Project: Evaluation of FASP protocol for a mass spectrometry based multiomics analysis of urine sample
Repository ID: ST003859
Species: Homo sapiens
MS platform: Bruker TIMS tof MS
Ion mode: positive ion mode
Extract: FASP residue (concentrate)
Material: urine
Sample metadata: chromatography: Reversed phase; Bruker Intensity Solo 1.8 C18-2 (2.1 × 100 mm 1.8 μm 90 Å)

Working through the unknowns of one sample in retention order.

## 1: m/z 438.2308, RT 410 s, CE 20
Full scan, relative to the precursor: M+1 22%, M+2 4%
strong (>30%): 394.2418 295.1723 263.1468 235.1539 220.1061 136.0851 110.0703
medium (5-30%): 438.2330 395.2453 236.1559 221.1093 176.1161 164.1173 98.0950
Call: Mass differences fit CO2 to 394.2418, C8H13NO5 to 235.1539. Small ions: 164.1173 C9H14N3+, 110.0703 C5H8N3+. Formula: undetermined. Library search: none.

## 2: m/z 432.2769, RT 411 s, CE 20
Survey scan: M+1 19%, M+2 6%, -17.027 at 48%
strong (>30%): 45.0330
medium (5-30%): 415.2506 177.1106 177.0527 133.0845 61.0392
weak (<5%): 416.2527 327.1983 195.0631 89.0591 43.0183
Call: [M+NH4]+ of C18H38O10; best candidate, uncertain: Nonaethylene glycol, OCCOCCOCCOCCOCCOCCOCCOCCOCCO. Class: Organooxygen compounds.
Candidates for C18H38O10 [M+NH4]+, with the chance of each: Nonaethylene glycol, OCCOCCOCCOCCOCCOCCOCCOCCOCCO (0.68); none of these (0.32)
Peaks: 45.0330 C2H5O+; 89.0591 C4H9O2+; 133.0845 C6H13O3+; 177.0527 C10H9O3+; 177.1106 C8H17O4+; 415.2506 C18H39O10+

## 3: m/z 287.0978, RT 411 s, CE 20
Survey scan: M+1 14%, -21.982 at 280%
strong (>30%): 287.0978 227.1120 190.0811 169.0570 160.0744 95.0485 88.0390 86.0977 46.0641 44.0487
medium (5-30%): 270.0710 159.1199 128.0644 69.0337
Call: [M+Na]+ of C13H16N2O4: Phenylacetylglutamine, NC(=O)CCC(NC(=O)Cc1ccccc1)C(=O)O, or an isomer much like it. Class: Carboxylic acids and derivatives. This scan alone may not settle the call.
Candidates for C13H16N2O4 [M+Na]+, with the chance of each: Phenylacetylglutamine, NC(=O)CCC(NC(=O)Cc1ccccc1)C(=O)O (0.39); none of these (0.61)
Peaks: 44.0487 C2H6N+; 46.0641 C2H8N+; 69.0337 C4H5O+; 88.0390 C3H6NO2+; 95.0485 C6H7O+; 160.0744 C10H10NO+; 169.0570 C5H10N2NaO3+; 270.0710 C13H13NNaO4+; 287.0978 C13H16N2NaO4+ precursor

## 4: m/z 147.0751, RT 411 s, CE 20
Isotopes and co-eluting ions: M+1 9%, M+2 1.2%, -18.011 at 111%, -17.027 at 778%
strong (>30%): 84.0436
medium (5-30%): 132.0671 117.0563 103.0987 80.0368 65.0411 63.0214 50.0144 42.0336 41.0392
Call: [M+H]+ of C5H10N2O3; best candidate, uncertain: Glutamine, NC(=O)CCC(N)C(=O)O.
Candidates for C5H10N2O3 [M+H]+, with the chance of each: Glutamine, NC(=O)CCC(N)C(=O)O (0.52); none of these (0.48)
Peaks: 41.0392 C3H5+; 42.0336 C2H4N+; 50.0144 C4H2+•; 80.0368 C4H4N2+•; 84.0436 C4H6NO+

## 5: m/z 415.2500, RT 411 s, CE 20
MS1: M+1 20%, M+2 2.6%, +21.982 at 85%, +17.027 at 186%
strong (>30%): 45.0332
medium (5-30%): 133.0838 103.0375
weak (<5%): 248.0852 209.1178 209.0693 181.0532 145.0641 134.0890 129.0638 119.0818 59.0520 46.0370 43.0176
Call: [M+H]+ of C18H38O10; best candidate, uncertain: Nonaethylene glycol, OCCOCCOCCOCCOCCOCCOCCOCCOCCO. Another ion of the same compound would help confirm this.
Peaks: 43.0176 C2H3O+; 45.0332 C2H5O+; 103.0375 C4H7O3+

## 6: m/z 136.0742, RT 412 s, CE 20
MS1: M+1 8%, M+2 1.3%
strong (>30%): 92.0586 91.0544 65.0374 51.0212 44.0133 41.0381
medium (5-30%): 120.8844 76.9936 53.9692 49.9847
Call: Composition C8H10NO+; not identified further.
Peaks: 41.0381 C3H5+; 44.0133 CH2NO+; 65.0374 C5H5+; 91.0544 C7H7+

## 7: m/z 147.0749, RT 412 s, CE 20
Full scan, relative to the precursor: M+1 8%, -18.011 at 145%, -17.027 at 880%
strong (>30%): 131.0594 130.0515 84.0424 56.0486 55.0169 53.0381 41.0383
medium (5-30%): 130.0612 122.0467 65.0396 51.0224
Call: Composition C5H11N2O3+; not identified further.
Candidates, with the chance of each: Pyroglutamic acid, O=C1CCC(C(=O)O)N1 as [M+NH4]+ (0.13); Glutamine, NC(=O)CCC(N)C(=O)O as [M+H]+ (0.05); none of these (0.82)
Peaks: 41.0383 C3H5+; 51.0224 C4H3+; 53.0381 C4H5+; 55.0169 C3H3O+; 56.0486 C3H6N+

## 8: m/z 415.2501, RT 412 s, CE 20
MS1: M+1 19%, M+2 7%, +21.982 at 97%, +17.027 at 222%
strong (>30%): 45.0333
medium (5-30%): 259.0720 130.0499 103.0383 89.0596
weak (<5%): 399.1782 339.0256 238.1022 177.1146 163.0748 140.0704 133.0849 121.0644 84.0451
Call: [M+H]+ of C18H38O10; best candidate, uncertain: Nonaethylene glycol, OCCOCCOCCOCCOCCOCCOCCOCCOCCO.
Candidates for C18H38O10 [M+H]+, with the chance of each: Nonaethylene glycol, OCCOCCOCCOCCOCCOCCOCCOCCOCCO (0.63); none of these (0.37)
Peaks: 45.0333 C2H5O+; 89.0596 C4H9O2+; 103.0383 C4H7O3+

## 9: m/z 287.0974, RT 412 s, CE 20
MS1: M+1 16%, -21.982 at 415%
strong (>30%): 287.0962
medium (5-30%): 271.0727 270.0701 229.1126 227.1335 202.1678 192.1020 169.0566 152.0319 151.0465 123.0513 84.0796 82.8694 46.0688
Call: Small ions: 84.0796 C5H10N+. Formula: undetermined. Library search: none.

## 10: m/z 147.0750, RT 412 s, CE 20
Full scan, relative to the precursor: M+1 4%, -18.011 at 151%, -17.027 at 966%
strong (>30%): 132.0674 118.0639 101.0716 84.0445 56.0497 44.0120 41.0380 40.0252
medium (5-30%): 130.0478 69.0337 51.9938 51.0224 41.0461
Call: C5H11N2O3+; most likely C5H10N2O3 as [M+H]+. No structure assigned.
Candidates for C5H10N2O3 [M+H]+, with the chance of each: Glutamine, NC(=O)CCC(N)C(=O)O (0.11); none of these (0.89)
Peaks: 41.0380 C3H5+; 44.0120 CH2NO+; 51.0224 C4H3+; 51.9938 C3O+•; 56.0497 C3H6N+; 69.0337 C4H5O+; 84.0445 C4H6NO+

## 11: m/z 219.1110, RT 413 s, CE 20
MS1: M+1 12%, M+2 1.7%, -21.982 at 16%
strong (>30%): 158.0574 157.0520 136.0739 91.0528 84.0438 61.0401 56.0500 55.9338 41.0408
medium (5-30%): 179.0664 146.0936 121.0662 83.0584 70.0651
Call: Tentative composition C12H15N2O2+.
Peaks: 56.0500 C3H6N+; 70.0651 C4H8N+; 84.0438 C4H6NO+; 91.0528 C7H7+; 136.0739 C8H10NO+; 157.0520 C10H7NO+•

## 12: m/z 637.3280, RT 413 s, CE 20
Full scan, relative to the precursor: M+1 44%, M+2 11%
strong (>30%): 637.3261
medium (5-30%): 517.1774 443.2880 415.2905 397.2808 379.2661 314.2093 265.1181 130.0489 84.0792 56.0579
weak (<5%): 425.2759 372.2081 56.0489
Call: Small ions: 130.0489 C5H8NO3+, 56.0489 C3H6N+. Formula: undetermined. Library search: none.

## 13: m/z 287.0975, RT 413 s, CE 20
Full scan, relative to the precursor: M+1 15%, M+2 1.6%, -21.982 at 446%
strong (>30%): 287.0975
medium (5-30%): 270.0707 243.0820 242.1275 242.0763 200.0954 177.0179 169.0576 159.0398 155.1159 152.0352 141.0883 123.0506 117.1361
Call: [M+Na]+ of C13H16N2O4: Phenylacetylglutamine, NC(=O)CCC(NC(=O)Cc1ccccc1)C(=O)O, or an isomer much like it.

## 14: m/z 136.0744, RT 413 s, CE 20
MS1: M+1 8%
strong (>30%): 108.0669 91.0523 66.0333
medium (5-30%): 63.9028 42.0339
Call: Tentative composition C8H10NO+. Much of the strong signal is not assigned to this ion.

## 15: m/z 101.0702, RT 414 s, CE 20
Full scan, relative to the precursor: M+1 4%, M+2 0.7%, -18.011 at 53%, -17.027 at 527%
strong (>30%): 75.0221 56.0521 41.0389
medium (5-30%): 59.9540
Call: Composition C4H9N2O+; not identified further. Another ion of the same compound would help confirm this. Much of the strong signal is not assigned to this ion.

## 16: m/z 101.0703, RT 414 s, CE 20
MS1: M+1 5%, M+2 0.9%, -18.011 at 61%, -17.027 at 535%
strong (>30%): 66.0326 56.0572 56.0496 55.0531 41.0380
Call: Tentative composition C4H9N2O+.
Peaks: 41.0380 C3H5+; 56.0496 C3H6N+; 66.0326 C4H4N+

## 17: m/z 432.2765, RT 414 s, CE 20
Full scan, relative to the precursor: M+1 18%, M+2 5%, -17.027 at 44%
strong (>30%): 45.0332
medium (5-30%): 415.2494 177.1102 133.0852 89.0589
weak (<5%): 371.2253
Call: [M+NH4]+ of C18H38O10; best candidate, uncertain: Nonaethylene glycol, OCCOCCOCCOCCOCCOCCOCCOCCOCCO. Class: Organooxygen compounds.
Candidates for C18H38O10 [M+NH4]+, with the chance of each: Nonaethylene glycol, OCCOCCOCCOCCOCCOCCOCCOCCOCCO (0.69); none of these (0.31)
Peaks: 45.0332 C2H5O+; 89.0589 C4H9O2+; 133.0852 C6H13O3+; 177.1102 C8H17O4+; 415.2494 C18H39O10+

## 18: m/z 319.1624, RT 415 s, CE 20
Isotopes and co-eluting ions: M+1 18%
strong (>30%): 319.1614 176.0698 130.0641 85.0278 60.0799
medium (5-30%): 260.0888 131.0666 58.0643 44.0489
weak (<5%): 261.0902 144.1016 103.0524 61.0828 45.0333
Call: [M+H]+ of C17H22N2O4; best candidate, uncertain: C[N+](C)(C)CC(CC(=O)[O-])OC(=O)Cc1c[nH]c2ccccc12.
Candidates for C17H22N2O4 [M+H]+, with the chance of each: C[N+](C)(C)CC(CC(=O)[O-])OC(=O)Cc1c[nH]c2ccccc12 (0.61); none of these (0.39)
Peaks: 44.0489 C2H6N+; 58.0643 C3H8N+; 60.0799 C3H10N+; 85.0278 C4H5O2+; 130.0641 C9H8N+; 176.0698 C10H10NO2+; 319.1614 C17H23N2O4+ precursor

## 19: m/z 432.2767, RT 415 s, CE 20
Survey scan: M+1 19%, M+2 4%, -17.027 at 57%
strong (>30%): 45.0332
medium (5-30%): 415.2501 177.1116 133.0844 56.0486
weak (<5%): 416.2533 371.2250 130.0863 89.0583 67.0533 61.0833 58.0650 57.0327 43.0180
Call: [M+NH4]+ of C18H38O10; best candidate, uncertain: Nonaethylene glycol, OCCOCCOCCOCCOCCOCCOCCOCCOCCO. Class: Organooxygen compounds.
Candidates for C18H38O10 [M+NH4]+, with the chance of each: Nonaethylene glycol, OCCOCCOCCOCCOCCOCCOCCOCCOCCO (0.66); none of these (0.34)
Peaks: 45.0332 C2H5O+; 89.0583 C4H9O2+; 133.0844 C6H13O3+; 177.1116 C8H17O4+; 415.2501 C18H39O10+

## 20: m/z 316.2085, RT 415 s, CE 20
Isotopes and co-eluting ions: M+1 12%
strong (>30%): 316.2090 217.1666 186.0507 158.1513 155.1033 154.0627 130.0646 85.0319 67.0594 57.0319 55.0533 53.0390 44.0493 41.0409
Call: Tentative composition C16H30NO5+. This scan alone may not settle the call.

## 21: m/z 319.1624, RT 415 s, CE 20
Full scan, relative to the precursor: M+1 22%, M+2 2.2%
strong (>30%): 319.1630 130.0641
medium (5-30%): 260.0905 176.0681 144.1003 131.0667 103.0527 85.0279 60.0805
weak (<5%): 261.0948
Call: [M+H]+ of C17H22N2O4; best candidate, uncertain: C[N+](C)(C)CC(CC(=O)[O-])OC(=O)Cc1c[nH]c2ccccc12.
Candidates for C17H22N2O4 [M+H]+, with the chance of each: C[N+](C)(C)CC(CC(=O)[O-])OC(=O)Cc1c[nH]c2ccccc12 (0.53); C[N+](C)(C)CC(CC(=O)[O-])OC(=O)Cn1ccc2ccccc21 (in silico) (0.03); none of these (0.44)
Peaks: 60.0805 C3H10N+; 85.0279 C4H5O2+; 103.0527 C8H7+; 130.0641 C9H8N+; 144.1003 C7H14NO2+; 260.0905 C14H14NO4+; 319.1630 C17H23N2O4+ precursor

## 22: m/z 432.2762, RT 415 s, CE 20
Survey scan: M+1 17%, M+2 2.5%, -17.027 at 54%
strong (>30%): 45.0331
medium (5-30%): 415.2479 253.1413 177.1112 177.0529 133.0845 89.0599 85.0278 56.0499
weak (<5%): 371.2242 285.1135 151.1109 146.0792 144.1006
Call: [M+NH4]+ of C18H38O10; best candidate, uncertain: Nonaethylene glycol, OCCOCCOCCOCCOCCOCCOCCOCCOCCO. Class: Organooxygen compounds.
Candidates for C18H38O10 [M+NH4]+, with the chance of each: Nonaethylene glycol, OCCOCCOCCOCCOCCOCCOCCOCCOCCO (0.65); none of these (0.35)
Peaks: 45.0331 C2H5O+; 85.0278 C4H5O2+; 89.0599 C4H9O2+; 133.0845 C6H13O3+; 151.1109 C10H15O+; 177.0529 C10H9O3+; 177.1112 C8H17O4+

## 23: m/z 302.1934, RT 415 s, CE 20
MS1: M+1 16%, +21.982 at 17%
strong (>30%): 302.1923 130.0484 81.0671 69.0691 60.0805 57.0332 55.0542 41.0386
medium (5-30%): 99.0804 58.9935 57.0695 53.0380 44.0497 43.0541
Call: Tentative composition C15H28NO5+.
Peaks: 41.0386 C3H5+; 43.0541 C3H7+; 44.0497 C2H6N+; 53.0380 C4H5+; 55.0542 C4H7+; 57.0332 C3H5O+; 57.0695 C4H9+; 60.0805 C3H10N+; 69.0691 C5H9+; 99.0804 C6H11O+; 130.0484 C5H8NO3+; 302.1923 C15H28NO5+ precursor

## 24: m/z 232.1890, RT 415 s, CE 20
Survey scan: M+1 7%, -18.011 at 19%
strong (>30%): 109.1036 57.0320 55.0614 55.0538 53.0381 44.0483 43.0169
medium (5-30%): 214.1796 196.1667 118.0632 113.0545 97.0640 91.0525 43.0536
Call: Tentative composition C12H26NO3+.
Peaks: 43.0169 C2H3O+; 43.0536 C3H7+; 44.0483 C2H6N+; 53.0381 C4H5+; 55.0538 C4H7+; 97.0640 C6H9O+; 214.1796 C12H24NO2+

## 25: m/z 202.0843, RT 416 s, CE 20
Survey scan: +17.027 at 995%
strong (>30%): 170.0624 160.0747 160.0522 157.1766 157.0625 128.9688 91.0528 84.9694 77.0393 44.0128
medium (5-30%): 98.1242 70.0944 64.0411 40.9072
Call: Tentative composition C12H12NO2+.

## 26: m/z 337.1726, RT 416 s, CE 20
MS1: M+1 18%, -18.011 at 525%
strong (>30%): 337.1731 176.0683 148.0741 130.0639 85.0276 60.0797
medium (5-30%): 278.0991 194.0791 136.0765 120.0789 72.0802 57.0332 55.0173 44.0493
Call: Tentative composition C17H25N2O5+.
Peaks: 44.0493 C2H6N+; 55.0173 C3H3O+; 57.0332 C3H5O+; 60.0797 C3H10N+; 72.0802 C4H10N+; 85.0276 C4H5O2+; 130.0639 C9H8N+; 148.0741 C9H10NO+; 176.0683 C10H10NO2+; 194.0791 C10H12NO3+; 337.1731 C17H25N2O5+ precursor

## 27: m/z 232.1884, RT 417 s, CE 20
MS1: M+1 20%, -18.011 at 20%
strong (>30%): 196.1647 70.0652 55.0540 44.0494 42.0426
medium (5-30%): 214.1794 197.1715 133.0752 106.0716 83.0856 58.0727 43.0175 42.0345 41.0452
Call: Tentative composition C12H26NO3+.
Peaks: 42.0345 C2H4N+; 43.0175 C2H3O+; 44.0494 C2H6N+; 55.0540 C4H7+; 70.0652 C4H8N+; 83.0856 C6H11+; 214.1794 C12H24NO2+

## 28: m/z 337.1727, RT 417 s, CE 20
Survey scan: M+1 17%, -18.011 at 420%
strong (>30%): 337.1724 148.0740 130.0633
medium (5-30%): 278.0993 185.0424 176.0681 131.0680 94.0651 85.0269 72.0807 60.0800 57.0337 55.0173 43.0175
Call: Tentative composition C17H25N2O5+.
Peaks: 43.0175 C2H3O+; 55.0173 C3H3O+; 57.0337 C3H5O+; 60.0800 C3H10N+; 72.0807 C4H10N+; 85.0269 C4H5O2+; 94.0651 C6H8N+; 130.0633 C9H8N+; 148.0740 C9H10NO+; 185.0424 C8H9O5+; 278.0993 C14H16NO5+; 337.1724 C17H25N2O5+ precursor

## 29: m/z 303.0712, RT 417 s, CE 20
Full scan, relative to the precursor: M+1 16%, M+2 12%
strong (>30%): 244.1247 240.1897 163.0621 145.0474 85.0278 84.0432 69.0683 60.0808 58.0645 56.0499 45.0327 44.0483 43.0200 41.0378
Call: Composition C13H16KN2O4+; not identified further. Another ion of the same compound would help confirm this.
